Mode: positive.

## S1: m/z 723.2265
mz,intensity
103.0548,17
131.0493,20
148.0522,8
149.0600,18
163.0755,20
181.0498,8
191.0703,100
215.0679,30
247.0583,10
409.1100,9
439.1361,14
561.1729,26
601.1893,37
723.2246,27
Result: Losses from the precursor: C6H10O5 to 561.1729. Fragments with one fitting formula: 103.0548 C8H7+. Ranked ion formulas (unconfirmed): C35H40NaO15+, score 0.35. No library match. CE 27.5.

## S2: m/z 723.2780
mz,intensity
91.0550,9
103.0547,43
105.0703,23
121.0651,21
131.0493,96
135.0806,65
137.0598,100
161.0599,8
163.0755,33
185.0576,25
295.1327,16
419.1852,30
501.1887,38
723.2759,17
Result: Fragments with one fitting formula: 135.0806 C9H11O+, 121.0651 C8H9O+, 105.0703 C8H9+, 103.0547 C8H7+. No formula scored well. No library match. CE 27.5.

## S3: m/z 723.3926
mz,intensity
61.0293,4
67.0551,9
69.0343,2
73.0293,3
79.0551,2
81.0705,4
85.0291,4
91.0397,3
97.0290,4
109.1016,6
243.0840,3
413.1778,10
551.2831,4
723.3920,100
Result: Fragments with one fitting formula: 109.1016 C8H13+, 97.0290 C5H5O2+, 85.0291 C4H5O2+. No formula scored well. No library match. CE 27.5.

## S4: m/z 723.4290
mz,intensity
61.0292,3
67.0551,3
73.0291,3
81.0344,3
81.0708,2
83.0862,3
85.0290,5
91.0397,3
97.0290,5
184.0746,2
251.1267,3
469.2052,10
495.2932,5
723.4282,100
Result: Fragments with one fitting formula: 97.0290 C5H5O2+, 85.0290 C4H5O2+. No formula scored well. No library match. CE 27.5.

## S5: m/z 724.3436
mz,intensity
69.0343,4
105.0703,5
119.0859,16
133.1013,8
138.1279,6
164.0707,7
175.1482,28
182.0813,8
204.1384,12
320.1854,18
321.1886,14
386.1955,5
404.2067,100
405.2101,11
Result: Fragments with one fitting formula: 138.1279 C9H16N+, 133.1013 C10H13+, 119.0859 C9H11+, 105.0703 C8H9+. Ranked ion formulas (unconfirmed): C38H50N3O11+, score 0.11. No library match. CE 27.5.

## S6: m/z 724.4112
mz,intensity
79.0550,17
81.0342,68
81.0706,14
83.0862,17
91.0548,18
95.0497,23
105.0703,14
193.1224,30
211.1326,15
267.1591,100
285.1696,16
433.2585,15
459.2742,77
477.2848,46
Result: Fragments with one fitting formula: 105.0703 C8H9+, 95.0497 C6H7O+, 91.0548 C7H7+. Often a marker: 91.0548 (benzyl or tropylium); isomers are possible. No formula scored well. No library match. CE 27.5.

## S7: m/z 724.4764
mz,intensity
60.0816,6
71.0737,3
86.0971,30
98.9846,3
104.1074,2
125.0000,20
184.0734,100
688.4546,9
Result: Ranked ion formulas (unconfirmed): C36H71NO11P+, score 0.58; C41H67NNaO8+, score 0.10. If C36H71NO11P+: peaks explained: 688.4546 C36H67NO9P+, 184.0734 C5H15NO4P+, 125.0000 C2H6O4P+, 86.0971 C5H12N+, 60.0816 C3H10N+. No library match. CE 27.5.

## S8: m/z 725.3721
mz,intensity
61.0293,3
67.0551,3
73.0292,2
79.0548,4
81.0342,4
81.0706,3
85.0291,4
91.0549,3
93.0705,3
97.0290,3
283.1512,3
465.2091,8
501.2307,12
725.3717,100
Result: Fragments with one fitting formula: 97.0290 C5H5O2+, 93.0705 C7H9+, 79.0548 C6H7+. No formula scored well. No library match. CE 27.5.

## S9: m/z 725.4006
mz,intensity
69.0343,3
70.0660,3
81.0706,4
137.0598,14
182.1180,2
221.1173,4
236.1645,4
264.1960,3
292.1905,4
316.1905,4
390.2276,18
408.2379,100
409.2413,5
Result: Ranked ion formulas (unconfirmed): C40H57N2O10+, score 0.14. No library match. CE 27.5.

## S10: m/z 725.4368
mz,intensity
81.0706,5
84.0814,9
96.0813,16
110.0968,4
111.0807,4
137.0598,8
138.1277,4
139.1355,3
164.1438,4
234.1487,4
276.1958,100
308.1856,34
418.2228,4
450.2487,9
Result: Fragments with one fitting formula: 96.0813 C6H10N+. Ranked ion formulas (unconfirmed): C41H61N2O9+, score 0.15. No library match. CE 27.5.

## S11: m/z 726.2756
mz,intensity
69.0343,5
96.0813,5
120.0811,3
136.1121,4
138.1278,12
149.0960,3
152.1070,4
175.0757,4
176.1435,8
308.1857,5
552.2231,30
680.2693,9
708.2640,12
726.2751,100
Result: Losses from the precursor: H2O to 708.2640, CH2O2 to 680.2693. Ranked ion formulas (unconfirmed): C37H44NO14+, score 0.68. If C37H44NO14+: main product ions: 708.2640 C37H42NO13+, 680.2693 C36H42NO12+, 552.2231 C30H34NO9+, 308.1857 C17H26NO4+, 176.1435 C12H18N+, 175.0757 C11H11O2+, 152.1070 C9H14NO+, 149.0960 C10H13O+, 138.1278 C9H16N+, 136.1121 C9H14N+, 120.0811 C8H10N+, 96.0813 C6H10N+, 69.0343 C4H5O+. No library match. CE 27.5.

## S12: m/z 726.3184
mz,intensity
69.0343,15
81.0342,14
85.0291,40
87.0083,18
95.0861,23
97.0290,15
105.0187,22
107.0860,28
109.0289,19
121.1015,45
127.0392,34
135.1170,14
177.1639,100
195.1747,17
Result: Fragments with one fitting formula: 135.1170 C10H15+, 127.0392 C6H7O3+, 121.1015 C9H13+, 109.0289 C6H5O2+, 107.0860 C8H11+, 105.0187 C3H5O4+, 97.0290 C5H5O2+, 95.0861 C7H11+. No formula scored well. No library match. CE 27.5.

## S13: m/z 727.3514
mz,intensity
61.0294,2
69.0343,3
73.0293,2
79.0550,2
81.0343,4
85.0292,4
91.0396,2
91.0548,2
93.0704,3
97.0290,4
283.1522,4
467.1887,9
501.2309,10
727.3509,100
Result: Fragments with one fitting formula: 97.0290 C5H5O2+, 93.0704 C7H9+, 91.0548 C7H7+, 91.0396 C3H7O3+. Often a marker: 91.0548 (benzyl or tropylium); isomers are possible. No formula scored well. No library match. CE 27.5.

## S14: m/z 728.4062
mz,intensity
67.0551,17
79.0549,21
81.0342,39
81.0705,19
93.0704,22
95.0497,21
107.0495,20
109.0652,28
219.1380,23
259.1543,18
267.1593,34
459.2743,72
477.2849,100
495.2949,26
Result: Fragments with one fitting formula: 109.0652 C7H9O+, 107.0495 C7H7O+, 95.0497 C6H7O+, 93.0704 C7H9+. No formula scored well. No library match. CE 27.5.

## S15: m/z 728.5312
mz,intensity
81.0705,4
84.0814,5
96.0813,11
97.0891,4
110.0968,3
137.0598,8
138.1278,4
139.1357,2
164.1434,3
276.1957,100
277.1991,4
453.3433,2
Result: Ranked ion formulas (unconfirmed): C40H74NO10+, score 0.84. The first would be C40H73NO10 as [M+H]+. If C40H74NO10+: peaks explained: 276.1957 C17H26NO2+, 138.1278 C9H16N+, 137.0598 C8H9O2+, 96.0813 C6H10N+, 84.0814 C5H10N+, 81.0705 C6H9+. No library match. CE 27.5.

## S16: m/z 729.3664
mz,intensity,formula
61.0294,4,C2H5O2+
69.0343,2,C4H5O+
73.0292,3,C3H5O2+
79.0550,3,C6H7+
85.0291,5,C4H5O2+
91.0549,4,C7H7+
97.0289,4,C5H5O2+
105.0702,2,C8H9+
193.1224,3,C12H17O2+
243.0850,2,C9H16NaO6+
283.1519,5,C13H24NaO5+
469.2046,11,C21H34NaO10+
501.2300,12,C22H38NaO11+
729.3665,100,C34H58NaO15+ (precursor)
Result: Best ion formula, uncertain: C34H58NaO15+. Confidence 0.77. CE 27.5.

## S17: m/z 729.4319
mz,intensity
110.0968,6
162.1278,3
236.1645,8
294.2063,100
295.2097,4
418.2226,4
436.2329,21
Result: Fragments with one fitting formula: 110.0968 C7H12N+. Ranked ion formulas (unconfirmed): C40H61N2O10+, score 0.17. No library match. CE 27.5.

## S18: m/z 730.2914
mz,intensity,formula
69.0343,36,C4H5O+
81.0342,25,C5H5O+
85.0291,86,C4H5O2+
97.0289,27,C5H5O2+
115.0393,45,C5H7O3+
123.0443,26,C7H7O2+
127.0392,35,C6H7O3+
137.0598,76,C8H9O2+
165.0911,71,C10H13O2+
275.1277,100,C16H19O4+
287.1277,34,C17H19O4+
317.1383,52,C18H21O5+
365.1384,42,C22H21O5+
383.1489,60,C22H23O6+
Result: C33H48NO17+; most likely C33H44O17 as [M+NH4]+. No structure assigned. Confidence 0.72. CE 27.5.

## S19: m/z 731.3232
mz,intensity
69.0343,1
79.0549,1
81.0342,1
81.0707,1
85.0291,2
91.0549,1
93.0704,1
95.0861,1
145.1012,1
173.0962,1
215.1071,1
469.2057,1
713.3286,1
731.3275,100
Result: Fragments with one fitting formula: 145.1012 C11H13+, 95.0861 C7H11+, 93.0704 C7H9+. No formula scored well. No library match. CE 27.5.

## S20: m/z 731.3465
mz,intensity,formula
61.0283,4,
67.0540,5,C5H7+
69.0332,3,
73.0281,3,
81.0330,3,
85.0278,5,C4H5O2+
97.0276,5,C5H5O2+
109.1002,6,C8H13+
243.0835,3,
413.1776,13,C18H30NaO9+
469.2040,12,C21H34NaO10+
641.3140,100,C30H50NaO13+ (loss of C3H6O3)
642.3181,9,
731.3444,29,C33H56NaO16+ (precursor)
Result: Best ion formula, uncertain: C33H56NaO16+. Confidence 0.63. CE 27.5.

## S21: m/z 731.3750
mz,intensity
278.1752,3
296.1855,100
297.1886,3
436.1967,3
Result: Ranked ion formulas (unconfirmed): C38H55N2O12+, score 0.25. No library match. CE 27.5.

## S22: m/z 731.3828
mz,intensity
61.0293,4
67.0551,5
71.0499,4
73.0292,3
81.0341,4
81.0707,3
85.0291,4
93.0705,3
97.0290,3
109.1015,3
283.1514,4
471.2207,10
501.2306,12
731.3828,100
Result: Fragments with one fitting formula: 109.1015 C8H13+, 97.0290 C5H5O2+, 93.0705 C7H9+, 85.0291 C4H5O2+. No formula scored well. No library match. CE 27.5.

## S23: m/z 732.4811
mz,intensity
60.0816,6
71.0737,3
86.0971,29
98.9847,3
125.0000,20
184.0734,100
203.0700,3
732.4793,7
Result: Ranked ion formulas (unconfirmed): C38H71NO10P+, score 0.80. The first would be C38H70NO10P as [M+H]+. If C38H71NO10P+: fragments: 184.0734 C5H15NO4P+, 125.0000 C2H6O4P+, 86.0971 C5H12N+, 60.0816 C3H10N+. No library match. CE 27.5.

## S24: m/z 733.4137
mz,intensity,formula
61.0293,4,C2H5O2+
67.0551,4,C5H7+
69.0343,3,C4H5O+
73.0292,3,C3H5O2+
79.0550,4,C6H7+
85.0291,4,C4H5O2+
91.0549,3,C7H7+
93.0705,5,C7H9+
97.0290,3,C5H5O2+
107.0860,3,C8H11+
135.1169,4,C10H15+
439.1939,8,C20H32NaO9+
535.2889,6,
733.4133,100,C38H62NaO12+ (precursor)
Result: C38H62NaO12+; most likely C38H62O12 as [M+Na]+. No structure assigned. Confidence 0.84. CE 27.5.

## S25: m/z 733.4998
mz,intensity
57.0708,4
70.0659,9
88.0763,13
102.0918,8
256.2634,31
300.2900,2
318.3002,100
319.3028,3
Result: Fragments with one fitting formula: 102.0918 C5H12NO+, 88.0763 C4H10NO+. Ranked ion formulas (unconfirmed): C41H69N2O9+, score 0.28. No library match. CE 27.5.

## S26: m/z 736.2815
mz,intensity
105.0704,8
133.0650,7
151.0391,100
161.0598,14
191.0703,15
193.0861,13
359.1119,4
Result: Ranked ion formulas (unconfirmed): C35H46NO16+, score 0.67. The first would be C35H42O16 as [M+NH4]+. If C35H46NO16+: assigned ions: 193.0861 C11H13O3+, 191.0703 C11H11O3+, 161.0598 C10H9O2+, 151.0391 C8H7O3+, 133.0650 C9H9O+, 105.0704 C8H9+. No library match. CE 27.5.

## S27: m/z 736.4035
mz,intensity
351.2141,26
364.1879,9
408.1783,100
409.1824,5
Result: Ranked ion formulas (unconfirmed): C40H59NNaO10+, score 0.26. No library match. CE 27.5.

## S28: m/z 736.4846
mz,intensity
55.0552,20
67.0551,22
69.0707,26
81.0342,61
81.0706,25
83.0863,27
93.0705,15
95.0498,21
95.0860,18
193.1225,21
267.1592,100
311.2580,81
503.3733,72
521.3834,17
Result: Fragments with one fitting formula: 95.0860 C7H11+, 95.0498 C6H7O+. No formula scored well. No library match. CE 27.5.

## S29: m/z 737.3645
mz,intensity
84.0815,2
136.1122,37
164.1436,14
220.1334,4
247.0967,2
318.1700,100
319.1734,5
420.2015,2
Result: Fragments with one fitting formula: 164.1436 C11H18N+, 136.1122 C9H14N+. Ranked ion formulas (unconfirmed): C40H53N2O11+, score 0.14. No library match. CE 27.5.

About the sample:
Source given for the study: Stemona japonica
Mass spectrometer: Q Exactive
Dataset: Reference metabolome of Stemona japonica, several tissues, redundant spectra removed
